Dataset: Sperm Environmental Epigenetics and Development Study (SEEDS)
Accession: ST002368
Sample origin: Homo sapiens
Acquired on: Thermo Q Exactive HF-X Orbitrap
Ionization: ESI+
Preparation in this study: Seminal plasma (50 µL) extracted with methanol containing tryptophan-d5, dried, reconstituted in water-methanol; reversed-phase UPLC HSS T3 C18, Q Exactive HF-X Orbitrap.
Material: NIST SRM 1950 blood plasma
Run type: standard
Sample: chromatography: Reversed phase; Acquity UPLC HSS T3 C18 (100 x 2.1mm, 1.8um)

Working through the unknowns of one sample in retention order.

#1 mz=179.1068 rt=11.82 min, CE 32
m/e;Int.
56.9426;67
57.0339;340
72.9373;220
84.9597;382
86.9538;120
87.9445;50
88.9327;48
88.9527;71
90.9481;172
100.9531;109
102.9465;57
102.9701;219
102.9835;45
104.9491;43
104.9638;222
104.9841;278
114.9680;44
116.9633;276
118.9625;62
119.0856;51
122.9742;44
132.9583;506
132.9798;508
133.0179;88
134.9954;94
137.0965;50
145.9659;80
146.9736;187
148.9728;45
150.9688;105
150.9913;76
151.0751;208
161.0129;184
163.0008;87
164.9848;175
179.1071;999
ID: The ion is C11H15O2+. A better scan would help confirm this. Some main peaks are unassigned, so the spectrum may be mixed. The spectrum may be mixed.

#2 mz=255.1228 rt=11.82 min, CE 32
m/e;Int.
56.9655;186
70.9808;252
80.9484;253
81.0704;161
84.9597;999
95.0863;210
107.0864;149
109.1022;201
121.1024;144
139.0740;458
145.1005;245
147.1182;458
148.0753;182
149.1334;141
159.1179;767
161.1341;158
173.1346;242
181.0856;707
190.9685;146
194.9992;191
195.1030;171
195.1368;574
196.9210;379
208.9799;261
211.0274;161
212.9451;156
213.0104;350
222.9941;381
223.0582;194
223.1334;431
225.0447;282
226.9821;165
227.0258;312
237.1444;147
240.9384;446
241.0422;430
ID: The ion is C13H19O5+. A better scan would help confirm this. The spectrum may be mixed.

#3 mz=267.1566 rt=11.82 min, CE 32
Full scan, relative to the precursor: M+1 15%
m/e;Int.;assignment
104.9479;15;
201.0376;13;
235.1305;823;C12H20NaO3+ loss of CH4O
249.1460;251;C13H22NaO3+ loss of H2O
253.1282;19;
267.1570;999;C13H24NaO4+ precursor
ID: Ion C13H24NaO4+, likely [M+Na]+ of C13H24O4; structure open. A better scan would help confirm this.
Chance of each structure for C13H24O4 [M+Na]+: 0.12 Brassylic acid, O=C(O)CCCCCCCCCCCC(=O)O | 0.88 not listed

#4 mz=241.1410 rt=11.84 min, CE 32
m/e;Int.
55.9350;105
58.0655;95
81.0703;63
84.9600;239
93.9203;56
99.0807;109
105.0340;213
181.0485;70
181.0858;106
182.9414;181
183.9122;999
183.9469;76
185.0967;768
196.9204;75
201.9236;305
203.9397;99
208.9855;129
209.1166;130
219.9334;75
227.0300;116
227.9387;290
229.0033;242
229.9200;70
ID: Small ions: 99.0807 C6H11O+, 58.0655 C3H8N+. The spectrum may be mixed.

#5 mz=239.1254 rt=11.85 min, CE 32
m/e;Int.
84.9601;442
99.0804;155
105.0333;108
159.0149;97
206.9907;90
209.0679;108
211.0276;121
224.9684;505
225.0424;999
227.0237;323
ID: Reads as siloxane background ion. The spectrum may be mixed.

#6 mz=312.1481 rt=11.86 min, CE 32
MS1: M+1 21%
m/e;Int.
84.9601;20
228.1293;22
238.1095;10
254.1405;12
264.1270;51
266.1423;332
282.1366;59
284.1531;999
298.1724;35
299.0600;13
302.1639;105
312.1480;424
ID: Probably not a sample metabolite as such: calcium adduct ion, CaC14H26NO4+.

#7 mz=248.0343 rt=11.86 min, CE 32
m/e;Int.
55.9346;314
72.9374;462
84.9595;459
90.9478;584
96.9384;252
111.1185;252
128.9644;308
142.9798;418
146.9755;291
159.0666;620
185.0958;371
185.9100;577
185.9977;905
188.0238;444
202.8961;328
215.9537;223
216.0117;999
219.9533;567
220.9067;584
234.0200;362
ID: Reads as inorganic or metal-containing ion. The spectrum may be mixed.

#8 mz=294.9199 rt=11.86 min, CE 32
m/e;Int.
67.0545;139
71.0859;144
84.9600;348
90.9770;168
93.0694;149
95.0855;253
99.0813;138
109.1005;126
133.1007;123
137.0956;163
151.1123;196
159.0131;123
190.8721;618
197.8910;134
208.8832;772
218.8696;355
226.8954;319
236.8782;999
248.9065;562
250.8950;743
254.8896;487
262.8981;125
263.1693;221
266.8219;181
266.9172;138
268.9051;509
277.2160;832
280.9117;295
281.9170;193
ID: Reads as inorganic or metal-containing ion. A better scan would help confirm this. The spectrum may be mixed.

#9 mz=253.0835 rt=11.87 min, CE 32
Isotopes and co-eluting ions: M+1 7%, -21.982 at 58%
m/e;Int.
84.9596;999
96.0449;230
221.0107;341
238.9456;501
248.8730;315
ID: The ion is C14H14NaO3+. This ion alone may not settle the call.

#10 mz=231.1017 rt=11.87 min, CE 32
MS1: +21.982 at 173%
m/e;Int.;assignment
84.9594;69;
95.0854;22;
96.0900;21;
105.0337;19;
118.9212;20;
154.9952;24;
170.0725;49;
173.0062;21;
174.8996;28;
176.1496;21;
178.1592;17;
184.9501;21;
185.0115;28;
185.0964;999;C13H13O+ loss of CH2O2
185.1263;22;
187.0191;29;
192.9122;18;
199.0210;49;
201.0264;26;
203.0160;41;
216.9475;20;
217.0341;149;
218.8683;22;
ID: Ion C14H15O3+, likely [M+H]+ of C14H14O3; structure open. Likely class: Naphthalenes. A better scan would help confirm this.

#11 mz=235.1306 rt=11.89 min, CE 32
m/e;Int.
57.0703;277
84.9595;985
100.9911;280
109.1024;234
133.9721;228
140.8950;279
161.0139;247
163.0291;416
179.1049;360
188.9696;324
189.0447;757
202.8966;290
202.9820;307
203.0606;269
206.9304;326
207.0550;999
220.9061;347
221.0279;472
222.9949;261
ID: Best ion formula, uncertain: C12H20NaO3+. The call may need more than this one scan. The spectrum may be mixed.

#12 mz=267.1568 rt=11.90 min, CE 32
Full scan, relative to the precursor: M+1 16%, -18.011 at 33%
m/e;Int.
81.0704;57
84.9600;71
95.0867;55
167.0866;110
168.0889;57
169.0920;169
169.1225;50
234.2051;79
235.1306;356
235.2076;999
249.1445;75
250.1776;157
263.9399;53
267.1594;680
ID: Losses from the precursor: CH4O to 235.1306. Small ions: 169.1225 C10H17O2+, 81.0704 C6H9+.

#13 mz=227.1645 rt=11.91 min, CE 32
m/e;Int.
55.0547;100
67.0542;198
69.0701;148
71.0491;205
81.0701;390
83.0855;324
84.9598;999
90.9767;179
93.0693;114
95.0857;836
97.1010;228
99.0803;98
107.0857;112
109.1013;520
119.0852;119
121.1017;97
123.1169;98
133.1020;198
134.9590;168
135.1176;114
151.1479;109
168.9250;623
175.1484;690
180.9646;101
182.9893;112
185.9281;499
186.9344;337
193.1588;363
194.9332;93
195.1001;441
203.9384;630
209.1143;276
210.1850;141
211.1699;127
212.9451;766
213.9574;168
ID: The ion is C13H23O3+. A better scan would help confirm this. Some main peaks are unassigned, so the spectrum may be mixed. The spectrum may be mixed.

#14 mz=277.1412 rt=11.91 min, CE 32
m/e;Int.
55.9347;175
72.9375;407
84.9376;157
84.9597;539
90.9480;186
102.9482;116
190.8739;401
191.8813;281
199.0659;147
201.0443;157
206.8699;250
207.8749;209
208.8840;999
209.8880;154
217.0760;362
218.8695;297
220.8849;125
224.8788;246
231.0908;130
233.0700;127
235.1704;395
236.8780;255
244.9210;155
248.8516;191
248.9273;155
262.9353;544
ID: Reads as inorganic or metal-containing ion. The spectrum may be mixed.

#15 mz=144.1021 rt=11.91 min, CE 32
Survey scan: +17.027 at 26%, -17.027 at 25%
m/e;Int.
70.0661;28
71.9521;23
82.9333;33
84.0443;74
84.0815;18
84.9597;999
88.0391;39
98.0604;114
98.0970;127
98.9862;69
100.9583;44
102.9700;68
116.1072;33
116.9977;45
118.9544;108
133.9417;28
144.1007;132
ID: The ion is C7H14NO2+. Some main peaks are unassigned, so the spectrum may be mixed.

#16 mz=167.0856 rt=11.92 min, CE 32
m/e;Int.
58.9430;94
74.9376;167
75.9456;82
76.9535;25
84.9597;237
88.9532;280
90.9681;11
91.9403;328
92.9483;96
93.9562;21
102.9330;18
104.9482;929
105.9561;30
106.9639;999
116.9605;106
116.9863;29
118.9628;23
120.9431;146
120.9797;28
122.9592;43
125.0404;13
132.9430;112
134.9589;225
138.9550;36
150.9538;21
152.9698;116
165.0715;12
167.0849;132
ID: Reads as inorganic or metal-containing ion. The spectrum may be mixed.
